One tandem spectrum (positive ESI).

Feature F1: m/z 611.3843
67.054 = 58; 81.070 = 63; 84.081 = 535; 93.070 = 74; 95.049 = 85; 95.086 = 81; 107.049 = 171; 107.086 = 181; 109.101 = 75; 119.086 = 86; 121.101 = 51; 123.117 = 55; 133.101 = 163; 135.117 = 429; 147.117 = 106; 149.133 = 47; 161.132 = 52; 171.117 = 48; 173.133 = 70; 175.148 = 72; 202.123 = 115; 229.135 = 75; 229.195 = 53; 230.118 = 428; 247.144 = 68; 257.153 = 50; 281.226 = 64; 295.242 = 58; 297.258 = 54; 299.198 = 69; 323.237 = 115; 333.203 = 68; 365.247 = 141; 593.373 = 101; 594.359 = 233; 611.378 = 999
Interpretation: Candidate ion formulas, none certain: C39H51N2O4+, score 0.79; C31H55N4O6S+, score 0.21. If right, neutral C39H50N2O4, [M+H]+. If C39H51N2O4+: peaks explained: 594.359 C39H48NO4+, 593.373 C39H49N2O3+, 365.247 C25H33O2+, 323.237 C23H31O+, 297.258 C22H33+, 295.242 C22H31+, 281.226 C21H29+, 257.153 C17H21O2+, 247.144 C14H19N2O2+, 230.118 C14H16NO2+, 229.195 C17H25+, 202.123 C13H16NO+, 175.148 C13H19+, 173.133 C13H17+, 171.117 C13H15+, 161.132 C12H17+, 149.133 C11H17+, 123.117 C9H15+, 119.086 C9H11+, 109.101 C8H13+, 107.086 C8H11+, 107.049 C7H7O+, 95.086 C7H11+, 95.049 C6H7O+, 93.070 C7H9+, 84.081 C5H10N+, 81.070 C6H9+, 67.054 C5H7+. Mass differences fit NH3 to 594.359, H2O to 593.373. Observed at 8.4 min.

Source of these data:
Species: Alternaria
Instrument: Q Exactive
Extract: ethyl acetate
Material: fungal culture extract
Method: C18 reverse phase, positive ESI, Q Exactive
Time: 3 weeks
Study: Chemical and Genetic Fungal Diversity
